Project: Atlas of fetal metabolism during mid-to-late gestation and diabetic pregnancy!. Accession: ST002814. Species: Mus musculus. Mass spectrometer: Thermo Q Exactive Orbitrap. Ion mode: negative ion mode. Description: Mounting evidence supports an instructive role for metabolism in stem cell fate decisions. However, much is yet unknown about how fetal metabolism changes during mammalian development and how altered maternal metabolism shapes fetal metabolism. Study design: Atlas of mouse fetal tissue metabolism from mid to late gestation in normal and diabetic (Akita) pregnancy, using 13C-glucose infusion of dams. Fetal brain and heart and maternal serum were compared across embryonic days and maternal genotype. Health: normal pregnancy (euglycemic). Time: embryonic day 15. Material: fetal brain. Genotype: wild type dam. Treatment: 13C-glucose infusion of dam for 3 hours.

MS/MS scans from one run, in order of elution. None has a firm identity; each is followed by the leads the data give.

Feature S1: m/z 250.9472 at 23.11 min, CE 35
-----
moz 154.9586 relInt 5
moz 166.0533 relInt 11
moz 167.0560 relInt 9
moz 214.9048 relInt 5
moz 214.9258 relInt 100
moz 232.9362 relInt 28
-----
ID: Reads as inorganic or metal-containing ion. Estimated probability 0.80.

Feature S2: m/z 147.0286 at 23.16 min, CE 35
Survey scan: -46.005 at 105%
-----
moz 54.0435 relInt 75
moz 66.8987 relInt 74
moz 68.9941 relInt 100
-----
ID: Best ion formula, uncertain: C5H7O5-. This scan alone may not settle the call. Some main peaks are unassigned, so the spectrum may be mixed.

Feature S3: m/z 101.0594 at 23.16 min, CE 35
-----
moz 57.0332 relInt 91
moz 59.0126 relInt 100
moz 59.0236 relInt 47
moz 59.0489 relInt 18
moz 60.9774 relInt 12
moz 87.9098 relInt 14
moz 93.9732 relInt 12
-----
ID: Precursor loses C3H6 to 59.0126. No formula scored well. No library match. The spectrum may be mixed.

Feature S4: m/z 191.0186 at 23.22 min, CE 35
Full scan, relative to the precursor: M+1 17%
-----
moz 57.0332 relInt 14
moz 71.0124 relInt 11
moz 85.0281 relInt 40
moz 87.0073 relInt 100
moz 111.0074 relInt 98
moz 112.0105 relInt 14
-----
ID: Composition C6H7O7-; not identified further. This scan alone may not settle the call.

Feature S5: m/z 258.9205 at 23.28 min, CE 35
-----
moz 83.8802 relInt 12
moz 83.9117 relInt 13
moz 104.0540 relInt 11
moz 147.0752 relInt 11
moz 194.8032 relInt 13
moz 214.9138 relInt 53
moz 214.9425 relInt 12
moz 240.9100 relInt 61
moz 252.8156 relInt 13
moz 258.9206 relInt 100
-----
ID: Reads as inorganic or metal-containing ion. Estimated probability 0.65.

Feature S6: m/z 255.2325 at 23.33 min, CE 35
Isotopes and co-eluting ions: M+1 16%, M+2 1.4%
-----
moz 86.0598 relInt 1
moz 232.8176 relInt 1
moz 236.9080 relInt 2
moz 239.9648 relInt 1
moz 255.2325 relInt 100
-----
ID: Composition C16H31O2-; not identified further.

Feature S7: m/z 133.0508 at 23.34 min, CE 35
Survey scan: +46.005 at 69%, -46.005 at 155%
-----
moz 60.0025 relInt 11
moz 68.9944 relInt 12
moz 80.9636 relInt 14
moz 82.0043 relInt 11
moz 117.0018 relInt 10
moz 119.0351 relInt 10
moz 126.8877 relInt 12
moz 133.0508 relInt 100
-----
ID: Best ion formula, uncertain: C5H9O4-.

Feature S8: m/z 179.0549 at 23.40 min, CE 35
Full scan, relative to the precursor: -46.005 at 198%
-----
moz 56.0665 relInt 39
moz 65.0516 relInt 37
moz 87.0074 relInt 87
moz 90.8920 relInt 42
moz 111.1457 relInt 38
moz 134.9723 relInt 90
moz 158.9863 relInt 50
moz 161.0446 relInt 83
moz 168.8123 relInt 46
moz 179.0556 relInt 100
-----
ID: Best ion formula, uncertain: C6H11O6-. This scan alone may not settle the call. Some main peaks are unassigned, so the spectrum may be mixed.

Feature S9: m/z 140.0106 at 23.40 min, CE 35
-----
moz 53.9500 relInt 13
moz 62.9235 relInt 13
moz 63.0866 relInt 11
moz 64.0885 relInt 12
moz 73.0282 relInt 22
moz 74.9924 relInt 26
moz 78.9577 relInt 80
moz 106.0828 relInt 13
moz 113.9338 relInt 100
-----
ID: Reads as inorganic or metal-containing ion. Estimated probability 0.80. The spectrum may be mixed.

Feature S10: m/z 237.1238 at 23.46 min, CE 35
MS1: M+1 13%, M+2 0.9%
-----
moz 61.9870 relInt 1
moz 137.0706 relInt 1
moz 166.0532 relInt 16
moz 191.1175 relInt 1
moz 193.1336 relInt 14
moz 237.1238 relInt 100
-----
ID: Best ion formula, uncertain: C12H17N2O3-. This scan alone may not settle the call.

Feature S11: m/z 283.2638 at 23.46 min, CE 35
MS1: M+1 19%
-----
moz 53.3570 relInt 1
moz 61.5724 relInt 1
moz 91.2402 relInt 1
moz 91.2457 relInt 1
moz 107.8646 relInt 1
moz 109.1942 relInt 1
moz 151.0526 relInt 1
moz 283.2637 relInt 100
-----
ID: Composition C18H35O2-; not identified further. This scan alone may not settle the call.

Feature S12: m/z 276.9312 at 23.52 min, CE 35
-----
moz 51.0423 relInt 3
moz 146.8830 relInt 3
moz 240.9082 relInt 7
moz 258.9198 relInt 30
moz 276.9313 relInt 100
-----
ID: Reads as inorganic or metal-containing ion. Estimated probability 0.65.

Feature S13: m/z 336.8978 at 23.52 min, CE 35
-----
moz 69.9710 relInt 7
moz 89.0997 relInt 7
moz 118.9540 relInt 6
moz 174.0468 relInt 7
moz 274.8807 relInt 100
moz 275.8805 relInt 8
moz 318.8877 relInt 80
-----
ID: Reads as inorganic or metal-containing ion. Estimated probability 0.80.

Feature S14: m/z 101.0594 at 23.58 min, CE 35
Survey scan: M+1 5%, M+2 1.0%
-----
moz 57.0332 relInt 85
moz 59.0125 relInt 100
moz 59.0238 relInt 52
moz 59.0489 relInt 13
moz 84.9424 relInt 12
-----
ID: Precursor loses C2H2O to 59.0489, C3H6 to 59.0125. No formula scored well. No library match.

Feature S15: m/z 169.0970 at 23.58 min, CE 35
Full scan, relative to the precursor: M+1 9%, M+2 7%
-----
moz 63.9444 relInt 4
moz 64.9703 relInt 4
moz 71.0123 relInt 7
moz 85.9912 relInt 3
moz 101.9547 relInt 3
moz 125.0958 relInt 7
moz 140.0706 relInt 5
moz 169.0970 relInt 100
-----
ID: Composition C8H13N2O2-; not identified further. This scan alone may not settle the call.

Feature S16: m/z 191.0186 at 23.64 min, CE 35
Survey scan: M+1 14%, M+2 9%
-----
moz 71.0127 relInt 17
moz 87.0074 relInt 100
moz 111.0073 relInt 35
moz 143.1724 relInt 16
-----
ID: Tentatively Citric acid, O=C(O)CC(O)(CC(=O)O)C(=O)O (C6H8O7, [M-H]-).

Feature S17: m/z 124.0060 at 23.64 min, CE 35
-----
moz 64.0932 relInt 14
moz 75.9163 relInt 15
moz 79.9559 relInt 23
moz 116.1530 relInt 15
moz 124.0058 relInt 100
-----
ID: Reads as inorganic or metal-containing ion. This scan alone may not settle the call. Estimated probability 0.77.

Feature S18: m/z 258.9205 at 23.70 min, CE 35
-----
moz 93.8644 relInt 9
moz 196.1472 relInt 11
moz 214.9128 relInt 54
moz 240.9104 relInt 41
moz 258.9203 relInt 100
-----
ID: Reads as inorganic or metal-containing ion. This scan alone may not settle the call. Estimated probability 0.78.

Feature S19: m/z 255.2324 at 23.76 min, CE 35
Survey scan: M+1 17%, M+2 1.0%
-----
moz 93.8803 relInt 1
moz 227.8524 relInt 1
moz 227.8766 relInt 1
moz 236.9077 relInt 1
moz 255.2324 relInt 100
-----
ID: Composition C16H31O2-; not identified further.

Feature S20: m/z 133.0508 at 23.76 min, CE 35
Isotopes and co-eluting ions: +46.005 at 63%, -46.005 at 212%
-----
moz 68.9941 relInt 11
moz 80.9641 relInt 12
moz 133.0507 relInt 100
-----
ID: Composition C5H9O4-; not identified further. This scan alone may not settle the call.

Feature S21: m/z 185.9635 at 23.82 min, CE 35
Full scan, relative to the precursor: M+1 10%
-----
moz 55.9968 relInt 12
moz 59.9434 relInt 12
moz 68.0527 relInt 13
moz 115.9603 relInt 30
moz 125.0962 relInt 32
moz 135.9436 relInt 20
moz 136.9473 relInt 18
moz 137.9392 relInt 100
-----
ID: Reads as inorganic or metal-containing ion. Estimated probability 0.80.

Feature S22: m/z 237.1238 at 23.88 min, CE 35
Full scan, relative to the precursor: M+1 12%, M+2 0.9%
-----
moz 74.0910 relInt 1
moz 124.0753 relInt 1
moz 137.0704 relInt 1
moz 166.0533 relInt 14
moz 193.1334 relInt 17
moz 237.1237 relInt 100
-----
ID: Best ion formula, uncertain: C12H17N2O3-. This scan alone may not settle the call.

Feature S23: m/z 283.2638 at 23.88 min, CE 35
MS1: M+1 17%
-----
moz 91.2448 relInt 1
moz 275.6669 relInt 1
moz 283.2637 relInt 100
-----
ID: Composition C18H35O2-; not identified further. This scan alone may not settle the call.

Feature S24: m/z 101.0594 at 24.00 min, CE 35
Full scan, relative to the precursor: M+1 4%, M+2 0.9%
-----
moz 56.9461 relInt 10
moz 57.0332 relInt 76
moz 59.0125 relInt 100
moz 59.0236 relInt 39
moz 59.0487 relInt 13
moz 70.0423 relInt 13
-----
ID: Precursor loses C2H2O to 59.0487, C3H6 to 59.0125. No formula scored well. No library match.

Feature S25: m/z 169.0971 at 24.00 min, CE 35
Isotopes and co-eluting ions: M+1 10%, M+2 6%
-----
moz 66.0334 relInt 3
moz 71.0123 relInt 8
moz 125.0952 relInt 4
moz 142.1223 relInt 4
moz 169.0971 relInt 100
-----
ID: Best ion formula, uncertain: C8H13N2O2-. This spectrum alone may not be enough to confirm it.

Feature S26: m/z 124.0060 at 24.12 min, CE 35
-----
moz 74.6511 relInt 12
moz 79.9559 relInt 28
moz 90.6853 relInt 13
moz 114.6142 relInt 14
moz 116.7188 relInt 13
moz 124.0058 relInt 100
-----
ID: Reads as inorganic or metal-containing ion. This scan alone may not settle the call. Estimated probability 0.70.

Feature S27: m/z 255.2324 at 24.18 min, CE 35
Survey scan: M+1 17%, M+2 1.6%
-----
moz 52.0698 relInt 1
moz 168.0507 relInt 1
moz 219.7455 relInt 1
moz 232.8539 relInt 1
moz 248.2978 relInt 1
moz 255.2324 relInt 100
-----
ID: Best ion formula, uncertain: C16H31O2-.

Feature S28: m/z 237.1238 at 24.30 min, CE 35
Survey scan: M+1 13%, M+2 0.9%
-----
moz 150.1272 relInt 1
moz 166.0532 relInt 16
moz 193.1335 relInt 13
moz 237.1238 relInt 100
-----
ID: Best ion formula, uncertain: C12H17N2O3-.

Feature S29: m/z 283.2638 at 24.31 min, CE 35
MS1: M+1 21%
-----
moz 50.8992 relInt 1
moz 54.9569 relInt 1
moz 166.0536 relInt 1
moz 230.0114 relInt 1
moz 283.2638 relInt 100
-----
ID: Composition C18H35O2-; not identified further.
